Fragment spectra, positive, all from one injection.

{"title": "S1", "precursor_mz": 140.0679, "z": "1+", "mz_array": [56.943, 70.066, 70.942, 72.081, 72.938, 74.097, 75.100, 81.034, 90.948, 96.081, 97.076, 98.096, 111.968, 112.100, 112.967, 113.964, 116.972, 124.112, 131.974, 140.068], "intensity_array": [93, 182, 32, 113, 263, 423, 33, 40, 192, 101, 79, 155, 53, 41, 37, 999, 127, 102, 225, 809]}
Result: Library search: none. Formula: undetermined. Eluted at 3.7 min.

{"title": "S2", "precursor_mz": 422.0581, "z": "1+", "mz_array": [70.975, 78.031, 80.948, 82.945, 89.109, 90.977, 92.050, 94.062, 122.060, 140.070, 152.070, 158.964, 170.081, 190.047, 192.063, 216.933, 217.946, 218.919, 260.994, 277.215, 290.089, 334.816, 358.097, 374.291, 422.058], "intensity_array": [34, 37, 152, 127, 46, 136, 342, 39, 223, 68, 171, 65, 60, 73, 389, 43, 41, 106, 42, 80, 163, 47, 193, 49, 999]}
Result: Composition C16H15F2N3NaO5S+; not identified further. Class: Benzimidazoles. (p = 1.00). Eluted at 3.5 min.
Annotated peaks: 70.975 NaO3+ | 78.031 C3H5NNa+ | 94.062 C4H9NNa+ | 140.070 C7H10NO2+ | 152.070 C8H10NO2+ | 158.964 C2HFN2NaO2S+ | 217.946 C5HF2NaO4S+• | 290.089 C15H13N3NaO2+ loss of CH2F2O3S | 358.097 C16H15F2N3NaO3+ loss of O2S | 422.058 precursor

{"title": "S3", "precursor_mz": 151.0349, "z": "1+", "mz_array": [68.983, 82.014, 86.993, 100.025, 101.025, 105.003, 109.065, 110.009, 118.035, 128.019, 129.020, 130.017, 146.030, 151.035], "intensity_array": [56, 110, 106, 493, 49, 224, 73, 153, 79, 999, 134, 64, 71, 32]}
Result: Reads as magnesium adduct ion (MgC5H7N2O2+). (p = 0.79). Eluted at 3.5 min.

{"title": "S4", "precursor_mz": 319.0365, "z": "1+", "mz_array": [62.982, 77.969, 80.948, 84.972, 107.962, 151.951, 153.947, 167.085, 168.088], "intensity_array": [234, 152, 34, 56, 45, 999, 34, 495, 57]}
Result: Likely inorganic or metal-containing ion. (p = 0.80). Eluted at 3.6 min.

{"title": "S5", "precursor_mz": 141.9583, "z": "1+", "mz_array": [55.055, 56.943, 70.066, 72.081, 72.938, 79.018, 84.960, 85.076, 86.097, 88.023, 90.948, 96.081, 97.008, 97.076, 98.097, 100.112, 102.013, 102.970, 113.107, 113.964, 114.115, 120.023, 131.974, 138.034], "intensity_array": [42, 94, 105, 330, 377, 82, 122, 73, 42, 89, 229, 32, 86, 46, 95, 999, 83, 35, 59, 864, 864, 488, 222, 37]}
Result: Likely inorganic or metal-containing ion. (p = 0.80). Eluted at 3.7 min.

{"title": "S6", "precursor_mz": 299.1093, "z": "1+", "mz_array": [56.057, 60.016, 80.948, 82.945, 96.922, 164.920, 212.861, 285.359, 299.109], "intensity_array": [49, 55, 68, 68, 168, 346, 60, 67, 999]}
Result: Composition C12H20NaO7+; not identified further. This ion alone may not settle the call. Eluted at 3.6 min.

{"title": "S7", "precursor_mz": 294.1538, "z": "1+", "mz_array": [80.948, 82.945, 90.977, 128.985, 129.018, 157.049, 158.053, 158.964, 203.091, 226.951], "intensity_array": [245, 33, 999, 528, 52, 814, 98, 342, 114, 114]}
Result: Composition C12H24NO7+; not identified further. Some main peaks are unassigned, so the spectrum may be mixed. Eluted at 3.6 min.

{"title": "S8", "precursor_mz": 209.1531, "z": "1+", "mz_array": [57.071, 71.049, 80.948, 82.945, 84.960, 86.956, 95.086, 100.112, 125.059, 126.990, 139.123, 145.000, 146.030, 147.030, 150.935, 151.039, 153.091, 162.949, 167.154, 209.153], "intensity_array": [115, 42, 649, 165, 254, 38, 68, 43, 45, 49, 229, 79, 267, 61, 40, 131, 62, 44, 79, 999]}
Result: Composition C13H21O2+; not identified further. A better scan would help confirm this. Some main peaks are unassigned, so the spectrum may be mixed. Eluted at 3.7 min.

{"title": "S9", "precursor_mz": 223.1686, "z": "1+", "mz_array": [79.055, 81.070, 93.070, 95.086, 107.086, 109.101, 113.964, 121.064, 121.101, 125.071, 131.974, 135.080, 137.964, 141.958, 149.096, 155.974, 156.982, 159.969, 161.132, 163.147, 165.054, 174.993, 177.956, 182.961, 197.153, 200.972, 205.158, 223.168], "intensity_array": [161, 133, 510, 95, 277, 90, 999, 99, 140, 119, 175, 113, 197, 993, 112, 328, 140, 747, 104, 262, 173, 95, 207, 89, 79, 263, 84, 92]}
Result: C14H23O2+; most likely C14H22O2 as [M+H]+. No structure assigned. Some main peaks are unassigned, so the spectrum may be mixed. Eluted at 3.6 min.

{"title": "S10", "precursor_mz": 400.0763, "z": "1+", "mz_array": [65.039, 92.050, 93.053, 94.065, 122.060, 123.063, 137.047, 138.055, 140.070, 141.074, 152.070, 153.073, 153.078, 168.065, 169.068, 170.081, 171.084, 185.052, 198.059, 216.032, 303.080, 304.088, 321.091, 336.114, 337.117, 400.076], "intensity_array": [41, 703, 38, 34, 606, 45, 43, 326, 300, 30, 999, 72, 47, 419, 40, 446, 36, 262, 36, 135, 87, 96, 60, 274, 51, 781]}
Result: [M+H]+ of C16H15F2N3O5S, probably COc1ccnc(CS(=O)(=O)c2nc3ccc(OC(F)F)cc3[nH]2)c1OC. Class: Benzimidazoles. (p = 0.81). Eluted at 3.5 min.
Possible structures for C16H15F2N3O5S [M+H]+ (probability): COc1ccnc(CS(=O)(=O)c2nc3ccc(OC(F)F)cc3[nH]2)c1OC: 0.81 | other: 0.19
Annotated peaks: 122.060 C7H8NO+ | 138.055 C7H8NO2+ (*c1nccc(OC)c1OC) | 140.070 C7H10NO2+ (*c1nccc(OC)c1OC) | 152.070 C8H10NO2+ (*Cc1nccc(OC)c1OC) | 216.032 C8H10NO4S+ (*S(=O)(=O)Cc1nccc(OC)c1OC) | 304.088 C15H12F2N3O2+ loss of CH4O3S | 336.114 C16H16F2N3O3+ loss of O2S | 400.076 precursor

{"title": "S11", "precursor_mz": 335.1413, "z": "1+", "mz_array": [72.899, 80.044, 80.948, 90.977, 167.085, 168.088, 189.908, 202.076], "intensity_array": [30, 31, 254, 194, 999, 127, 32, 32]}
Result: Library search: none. Ranked ion formulas (unconfirmed): C17H23N2O3S+ 0.11. Eluted at 3.8 min.

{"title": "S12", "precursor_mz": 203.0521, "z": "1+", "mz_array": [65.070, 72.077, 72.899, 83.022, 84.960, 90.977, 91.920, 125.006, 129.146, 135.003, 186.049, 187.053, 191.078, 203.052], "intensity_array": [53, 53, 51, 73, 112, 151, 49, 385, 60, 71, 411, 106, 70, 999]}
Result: [M+H]+ of C12H10OS, probably Diphenylsulfoxide, [O-][S+](c1ccccc1)c1ccccc1. Eluted at 3.7 min.

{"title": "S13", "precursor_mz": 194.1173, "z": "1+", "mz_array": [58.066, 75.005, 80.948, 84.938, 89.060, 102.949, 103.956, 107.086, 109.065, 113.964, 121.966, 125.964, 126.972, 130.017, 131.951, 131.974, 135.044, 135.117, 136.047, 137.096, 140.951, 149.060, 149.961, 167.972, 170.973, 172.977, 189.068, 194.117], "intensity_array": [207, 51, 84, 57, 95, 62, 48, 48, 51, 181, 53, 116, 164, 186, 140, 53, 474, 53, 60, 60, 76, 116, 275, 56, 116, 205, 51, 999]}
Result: Composition C11H16NO2+; not identified further. A better scan would help confirm this. Eluted at 3.6 min.

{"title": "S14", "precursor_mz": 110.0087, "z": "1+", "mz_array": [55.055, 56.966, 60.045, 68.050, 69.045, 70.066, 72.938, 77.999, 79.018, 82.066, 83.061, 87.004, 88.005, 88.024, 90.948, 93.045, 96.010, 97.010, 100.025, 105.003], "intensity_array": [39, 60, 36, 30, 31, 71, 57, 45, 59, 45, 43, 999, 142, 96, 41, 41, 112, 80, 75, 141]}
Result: Reads as magnesium adduct ion (MgC3H4NO2+). (p = 0.94). Eluted at 3.7 min.

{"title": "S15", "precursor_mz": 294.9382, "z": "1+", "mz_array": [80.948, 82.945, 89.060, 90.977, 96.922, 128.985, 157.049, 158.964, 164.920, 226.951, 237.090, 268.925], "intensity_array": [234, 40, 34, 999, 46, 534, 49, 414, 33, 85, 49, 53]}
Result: Likely inorganic or metal-containing ion. (p = 0.80). Eluted at 3.7 min.

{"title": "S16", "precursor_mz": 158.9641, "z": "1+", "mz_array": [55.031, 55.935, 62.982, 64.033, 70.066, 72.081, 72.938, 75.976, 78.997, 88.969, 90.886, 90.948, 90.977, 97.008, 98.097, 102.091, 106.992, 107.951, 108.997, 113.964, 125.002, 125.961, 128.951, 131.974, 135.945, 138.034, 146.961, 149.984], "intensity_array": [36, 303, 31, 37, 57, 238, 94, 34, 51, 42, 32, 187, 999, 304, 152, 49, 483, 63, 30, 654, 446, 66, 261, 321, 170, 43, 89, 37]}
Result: Likely inorganic or metal-containing ion. A better scan would help confirm this. (p = 0.78). Eluted at 3.7 min.

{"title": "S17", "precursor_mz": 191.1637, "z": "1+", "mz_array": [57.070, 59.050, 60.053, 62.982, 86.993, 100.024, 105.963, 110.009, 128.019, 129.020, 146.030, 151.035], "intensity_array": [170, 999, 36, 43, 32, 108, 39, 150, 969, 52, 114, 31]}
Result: C10H23O3+; most likely C10H22O3 as [M+H]+. No structure assigned. Some main peaks are unassigned, so the spectrum may be mixed. Eluted at 3.6 min.

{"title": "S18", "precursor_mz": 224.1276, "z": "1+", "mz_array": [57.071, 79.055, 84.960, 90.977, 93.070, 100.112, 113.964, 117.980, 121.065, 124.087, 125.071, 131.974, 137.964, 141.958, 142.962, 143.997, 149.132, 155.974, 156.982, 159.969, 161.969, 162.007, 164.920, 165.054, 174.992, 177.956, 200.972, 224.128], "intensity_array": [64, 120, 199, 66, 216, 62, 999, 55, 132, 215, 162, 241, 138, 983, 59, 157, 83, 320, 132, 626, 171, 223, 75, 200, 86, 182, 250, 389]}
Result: Best ion formula, uncertain: C12H18NO3+. This spectrum alone may not be enough to confirm it. Some main peaks are unassigned, so the spectrum may be mixed. Eluted at 3.7 min.

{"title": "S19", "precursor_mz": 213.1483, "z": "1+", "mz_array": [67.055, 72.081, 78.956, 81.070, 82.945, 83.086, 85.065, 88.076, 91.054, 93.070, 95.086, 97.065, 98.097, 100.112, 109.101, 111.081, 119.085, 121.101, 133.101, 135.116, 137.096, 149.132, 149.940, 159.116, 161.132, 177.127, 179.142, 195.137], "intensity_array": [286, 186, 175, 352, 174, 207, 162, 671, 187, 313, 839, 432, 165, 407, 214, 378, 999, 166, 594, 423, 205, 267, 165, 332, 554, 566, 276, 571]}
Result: Composition C12H21O3+; not identified further. A better scan would help confirm this. (p = 0.96). Eluted at 3.7 min.
Annotated peaks: 67.055 C5H7+ loss of C7H14O3 | 81.070 C6H9+ loss of C6H12O3 | 83.086 C6H11+ loss of C6H10O3 | 85.065 C5H9O+ loss of C7H12O2 | 91.054 C7H7+ loss of C5H14O3 | 93.070 C7H9+ loss of C5H12O3 | 95.086 C7H11+ loss of C5H10O3 | 97.065 C6H9O+ loss of C6H12O2 | 109.101 C8H13+ loss of C4H8O3 | 111.081 C7H11O+ loss of C5H10O2 | 119.085 C9H11+ loss of C3H10O3 | 121.101 C9H13+ loss of C3H8O3 | 133.101 C10H13+ loss of C2H8O3 | 135.116 C10H15+ loss of C2H6O3 | 137.096 C9H13O+ loss of C3H8O2 | 149.132 C11H17+ loss of CH2O2 + H2O | 159.116 C12H15+ loss of 3 H2O | 177.127 C12H17O+ loss of 2 H2O | 195.137 C12H19O2+ loss of H2O

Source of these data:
Organism or sample type: Homo sapiens
Mass spectrometer: Q Exactive
Study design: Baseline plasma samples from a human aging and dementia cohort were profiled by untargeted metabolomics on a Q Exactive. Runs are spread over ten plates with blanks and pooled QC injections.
This injection: material: blood plasma
Data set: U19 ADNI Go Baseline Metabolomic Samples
Tags: plasma
